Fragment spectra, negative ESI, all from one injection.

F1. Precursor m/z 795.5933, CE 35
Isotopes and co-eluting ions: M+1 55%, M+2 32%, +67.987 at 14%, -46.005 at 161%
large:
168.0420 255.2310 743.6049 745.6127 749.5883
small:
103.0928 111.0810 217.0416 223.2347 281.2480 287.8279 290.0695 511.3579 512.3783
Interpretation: Ion formula C46H83O10-; adduct and structure open. Another ion of the same compound would help confirm this. Elutes at 8.3 min.

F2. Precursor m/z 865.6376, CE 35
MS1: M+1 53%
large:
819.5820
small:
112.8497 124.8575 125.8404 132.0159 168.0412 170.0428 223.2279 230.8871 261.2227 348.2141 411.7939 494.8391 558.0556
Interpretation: Best ion formula, uncertain: C47H91N2NaO8P-. Another ion of the same compound would help confirm this. Elutes at 8.5 min.

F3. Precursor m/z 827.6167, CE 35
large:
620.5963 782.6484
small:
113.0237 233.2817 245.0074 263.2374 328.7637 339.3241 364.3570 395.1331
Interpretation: Ion formula C48H88ClO8-; adduct and structure open. Another ion of the same compound would help confirm this. Some main peaks are unassigned, so the spectrum may be mixed. Elutes at 9.2 min.

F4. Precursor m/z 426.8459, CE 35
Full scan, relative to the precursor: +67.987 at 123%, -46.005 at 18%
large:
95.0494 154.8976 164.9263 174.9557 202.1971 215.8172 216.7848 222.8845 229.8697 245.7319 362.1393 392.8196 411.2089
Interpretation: Reads as inorganic or metal-containing ion. Elutes at 11.9 min.

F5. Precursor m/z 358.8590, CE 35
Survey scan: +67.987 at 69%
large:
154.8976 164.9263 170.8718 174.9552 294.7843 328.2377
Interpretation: Reads as inorganic or metal-containing ion. Elutes at 12.1 min.

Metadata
Source: Homo sapiens
Instrument: Obitrap ID-X Tribrid
Study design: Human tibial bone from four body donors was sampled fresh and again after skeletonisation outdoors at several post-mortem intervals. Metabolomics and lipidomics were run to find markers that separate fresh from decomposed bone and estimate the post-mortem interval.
Method: HILIC, negative ESI, metabolomics
Material: tibial bone
Time: 2-10 days (fresh, pre-placement)
Clinical group: deceased body donor
Decomposition stage: Fresh
Data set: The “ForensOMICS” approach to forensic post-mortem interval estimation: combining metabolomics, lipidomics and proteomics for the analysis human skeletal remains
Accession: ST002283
